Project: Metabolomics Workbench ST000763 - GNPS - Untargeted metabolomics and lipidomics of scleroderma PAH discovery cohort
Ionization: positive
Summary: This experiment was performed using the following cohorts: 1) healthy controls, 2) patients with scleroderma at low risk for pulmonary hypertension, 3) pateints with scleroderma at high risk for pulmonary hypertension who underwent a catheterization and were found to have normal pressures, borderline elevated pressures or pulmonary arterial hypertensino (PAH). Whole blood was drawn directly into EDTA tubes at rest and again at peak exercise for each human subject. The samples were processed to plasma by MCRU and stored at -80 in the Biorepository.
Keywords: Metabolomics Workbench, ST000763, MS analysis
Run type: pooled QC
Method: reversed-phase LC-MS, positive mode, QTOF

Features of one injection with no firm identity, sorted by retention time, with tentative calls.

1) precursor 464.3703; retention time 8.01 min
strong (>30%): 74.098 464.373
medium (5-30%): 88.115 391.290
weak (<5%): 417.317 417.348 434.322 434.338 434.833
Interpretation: Best ion formula, uncertain: C28H50NO4+. A better scan would help confirm this.

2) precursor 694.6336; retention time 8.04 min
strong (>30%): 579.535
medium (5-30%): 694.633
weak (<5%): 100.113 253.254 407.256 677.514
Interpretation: Best ion formula, uncertain: C43H84NO5+.

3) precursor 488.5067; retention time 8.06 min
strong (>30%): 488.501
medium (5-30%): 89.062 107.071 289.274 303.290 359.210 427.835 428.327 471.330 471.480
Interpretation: Losses from the precursor: NH3 to 471.480. Best ion formula, uncertain: C30H66NO3+. A better scan would help confirm this.
Ranked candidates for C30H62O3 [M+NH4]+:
  0.15 1-[2-(2-tridecoxyethoxy)ethoxy]tridecane, CCCCCCCCCCCCCOCCOCCOCCCCCCCCCCCCC
  0.07 CCCCCCCCCCCCCCCCCCCCCCCCCCOCCOCCO (in silico)
  0.78 none of these

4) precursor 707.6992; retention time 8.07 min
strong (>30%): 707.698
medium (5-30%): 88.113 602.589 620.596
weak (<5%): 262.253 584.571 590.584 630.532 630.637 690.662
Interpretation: Fragments with one fitting formula: 88.113 C5H14N+. Formula candidates: C45H91N2O3+ (61% of fragment height).

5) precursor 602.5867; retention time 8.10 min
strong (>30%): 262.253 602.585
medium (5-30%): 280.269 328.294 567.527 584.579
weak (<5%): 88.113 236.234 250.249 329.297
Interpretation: Losses from the precursor: H2O to 584.579. A weak lead: Cer 40:2;O2, C40H77NO3, [M+H-H2O]+. A better scan would help confirm this.

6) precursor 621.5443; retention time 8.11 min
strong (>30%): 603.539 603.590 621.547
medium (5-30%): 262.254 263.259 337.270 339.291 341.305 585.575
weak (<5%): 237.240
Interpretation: Losses from the precursor: H2O to 603.539. Best ion formula, uncertain: C39H73O5+.

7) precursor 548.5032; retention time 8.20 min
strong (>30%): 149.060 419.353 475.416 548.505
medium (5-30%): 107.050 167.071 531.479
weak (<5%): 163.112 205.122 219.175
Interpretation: Losses from the precursor: NH3 to 531.479. Fragment formulas: 475.416 C31H55O3+, 419.353 C27H47O3+, 149.060 C9H9O2+. [M+NH4]+ of C35H62O3; probably Irganox 1076, CCCCCCCCCCCCCCCCCCOC(=O)CCc1cc(C(C)(C)C)c(O)c(C(C)(C)C)c1 or a near isomer. Class: Fatty Acyls.
Ranked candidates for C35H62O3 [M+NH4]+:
  0.39 Irganox 1076, CCCCCCCCCCCCCCCCCCOC(=O)CCc1cc(C(C)(C)C)c(O)c(C(C)(C)C)c1
  0.03 octadecyl 3-(2,3-ditert-butyl-4-hydroxyphenyl)propanoate, CCCCCCCCCCCCCCCCCCOC(=O)CCc1ccc(O)c(C(C)(C)C)c1C(C)(C)C
  0.58 none of these

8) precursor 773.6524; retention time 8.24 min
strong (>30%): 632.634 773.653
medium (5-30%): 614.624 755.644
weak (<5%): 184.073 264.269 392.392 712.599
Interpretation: Losses from the precursor: H2O to 755.644, C2H8NO4P to 632.634. Peaks explained: 755.644 C44H88N2O5P+, 632.634 C42H82NO2+, 614.624 C42H80NO+. A weak lead: PE-Cer 42:1;O2, C44H89N2O6P, [M+H]+.

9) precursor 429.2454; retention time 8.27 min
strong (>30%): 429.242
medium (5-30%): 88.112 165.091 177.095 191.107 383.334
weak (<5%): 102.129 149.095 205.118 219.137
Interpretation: Fragments with one fitting formula: 102.129 C6H16N+, 88.112 C5H14N+.

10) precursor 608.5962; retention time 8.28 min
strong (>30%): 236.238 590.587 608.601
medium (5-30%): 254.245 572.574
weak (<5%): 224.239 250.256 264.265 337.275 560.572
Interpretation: Losses from the precursor: H2O to 590.587, 2 H2O to 572.574. Peaks explained: 590.587 C39H76NO2+, 572.574 C39H74NO+, 236.238 C16H30N+, 224.239 C15H30N+. A weak lead: Cer 39:1;O2, C39H77NO3, [M+H]+.

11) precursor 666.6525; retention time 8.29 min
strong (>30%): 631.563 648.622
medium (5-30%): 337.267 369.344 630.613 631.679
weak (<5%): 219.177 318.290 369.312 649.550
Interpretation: Likely inorganic or metal-containing ion.

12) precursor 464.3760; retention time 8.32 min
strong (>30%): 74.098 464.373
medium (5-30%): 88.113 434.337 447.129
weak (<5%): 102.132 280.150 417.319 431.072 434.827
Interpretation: Best ion formula, uncertain: C28H50NO4+. A better scan would help confirm this.

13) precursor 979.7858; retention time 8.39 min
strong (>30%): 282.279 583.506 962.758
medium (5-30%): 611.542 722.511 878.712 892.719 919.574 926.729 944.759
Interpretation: Losses from the precursor: NH3 to 962.758. Peaks explained: 962.758 C57H105NO8P+, 892.719 C53H99NO7P+, 722.511 C41H73NO7P+, 282.279 C18H36NO+. C57H108N2O8P+; most likely C57H104NO8P as [M+NH4]+. No structure assigned. Class: Glycerophospholipids.
Ranked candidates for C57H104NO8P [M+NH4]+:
  0.23 CCC=CCC=CCC=CCC=CCC=CCCCCCCCCCCCCCCCCCCCC(=O)OCC(O)COP(=O)(O)OCCNC(=O)CCCCCCCCCCCCCCC
  0.15 CCCCCC=CCC=CCC=CCC=CCC=CCCC(=O)OC(COCCCCCCCCCCCCCC)COP(=O)(O)OCCNC(=O)CCCCCCCCCCCCCCC
  0.06 CCC=CCC=CCC=CCC=CCC=CCCCC(=O)OC(COCCCCCCCCCCCCCCCC)COP(=O)(O)OCCNC(=O)CCCCCCCCCCCCCCC
  0.04 CCC=CCC=CCC=CCC=CCCCCC(=O)OC(COCCCCCCCCCCC=CCCCCCC)COP(=O)(O)OCCNC(=O)CCCCCCCCCCCCCCC
  0.52 none of these

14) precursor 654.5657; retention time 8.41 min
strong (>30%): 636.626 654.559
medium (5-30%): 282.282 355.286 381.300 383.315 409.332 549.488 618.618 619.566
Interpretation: Best ion formula, uncertain: C39H76NO6+.

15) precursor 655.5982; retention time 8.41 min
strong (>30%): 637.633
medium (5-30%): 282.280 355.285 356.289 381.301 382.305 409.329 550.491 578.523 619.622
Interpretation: Best ion formula, uncertain: C39H79N2O5+. This ion alone may not settle the call.

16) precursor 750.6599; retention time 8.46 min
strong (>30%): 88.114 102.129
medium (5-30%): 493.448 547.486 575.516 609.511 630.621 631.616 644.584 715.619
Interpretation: Best ion formula, uncertain: C46H88NO6+. A better scan would help confirm this.

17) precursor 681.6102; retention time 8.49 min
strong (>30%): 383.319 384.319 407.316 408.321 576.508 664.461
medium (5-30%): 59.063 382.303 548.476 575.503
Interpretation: Best ion formula, uncertain: C41H81N2O5+. This ion alone may not settle the call.

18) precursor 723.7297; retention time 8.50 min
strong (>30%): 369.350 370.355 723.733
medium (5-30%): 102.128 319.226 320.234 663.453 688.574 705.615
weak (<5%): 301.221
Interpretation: Fragments with one fitting formula: 102.128 C6H16N+. Formula candidates: C46H95N2O3+ (70% of fragment height).

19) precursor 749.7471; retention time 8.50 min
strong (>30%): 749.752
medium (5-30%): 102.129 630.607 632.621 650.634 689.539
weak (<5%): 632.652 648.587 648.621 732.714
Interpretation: Fragments with one fitting formula: 102.129 C6H16N+. Formula candidates: C48H97N2O3+ (60% of fragment height).

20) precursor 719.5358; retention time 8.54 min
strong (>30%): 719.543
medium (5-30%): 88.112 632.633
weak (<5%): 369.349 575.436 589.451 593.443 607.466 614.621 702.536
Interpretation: Composition C45H76KO4+; not identified further. This ion alone may not settle the call.

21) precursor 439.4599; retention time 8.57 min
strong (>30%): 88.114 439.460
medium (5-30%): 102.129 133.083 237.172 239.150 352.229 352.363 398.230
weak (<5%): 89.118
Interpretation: Best ion formula, uncertain: C28H59N2O+. A better scan would help confirm this.

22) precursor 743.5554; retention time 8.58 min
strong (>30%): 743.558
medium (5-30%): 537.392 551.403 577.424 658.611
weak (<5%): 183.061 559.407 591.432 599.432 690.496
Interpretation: Best ion formula, uncertain: C47H76NaO5+. This ion alone may not settle the call.

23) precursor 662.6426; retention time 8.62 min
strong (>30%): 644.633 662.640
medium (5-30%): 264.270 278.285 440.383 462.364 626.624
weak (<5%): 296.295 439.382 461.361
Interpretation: Losses from the precursor: H2O to 644.633. Peaks explained: 644.633 C43H82NO2+, 626.624 C43H80NO+, 278.285 C19H36N+, 264.270 C18H34N+. A weak lead: Cer 43:2;O2, C43H83NO3, [M+H]+.

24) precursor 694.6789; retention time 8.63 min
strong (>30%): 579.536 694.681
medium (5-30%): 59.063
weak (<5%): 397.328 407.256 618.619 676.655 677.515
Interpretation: Likely inorganic or metal-containing ion.

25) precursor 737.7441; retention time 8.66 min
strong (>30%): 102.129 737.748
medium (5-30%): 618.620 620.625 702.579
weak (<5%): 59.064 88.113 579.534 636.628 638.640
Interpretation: Fragments with one fitting formula: 102.129 C6H16N+, 88.113 C5H14N+. Formula candidates: C47H97N2O3+ (42% of fragment height).

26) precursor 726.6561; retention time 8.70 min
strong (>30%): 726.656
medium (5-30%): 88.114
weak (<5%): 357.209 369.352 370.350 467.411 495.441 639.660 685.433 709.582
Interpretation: Best ion formula, uncertain: C44H88NO6+. A better scan would help confirm this.

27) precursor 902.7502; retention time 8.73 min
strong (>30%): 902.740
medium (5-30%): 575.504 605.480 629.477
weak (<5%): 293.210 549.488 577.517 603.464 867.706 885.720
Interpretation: Main product ions: 629.477 C39H65O6+, 575.504 C37H67O4+. Best ion formula, uncertain: C55H100NO8+.

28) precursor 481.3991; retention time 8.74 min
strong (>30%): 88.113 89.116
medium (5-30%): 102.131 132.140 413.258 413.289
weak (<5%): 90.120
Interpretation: Fragments with one fitting formula: 132.140 C7H18NO+, 88.113 C5H14N+.

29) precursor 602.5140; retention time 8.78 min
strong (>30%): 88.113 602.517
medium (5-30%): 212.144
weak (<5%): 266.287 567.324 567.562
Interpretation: Peaks explained: 212.144 C15H18N+, 88.113 C5H14N+. Best ion formula, uncertain: C38H68NO4+.

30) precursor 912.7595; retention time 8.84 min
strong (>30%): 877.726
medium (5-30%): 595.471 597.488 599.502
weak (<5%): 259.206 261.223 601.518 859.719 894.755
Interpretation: Losses from the precursor: H2O + NH3 to 877.726. Peaks explained: 877.726 C57H97O6+, 597.488 C39H65O4+. Best ion formula, uncertain: C57H102NO7+.
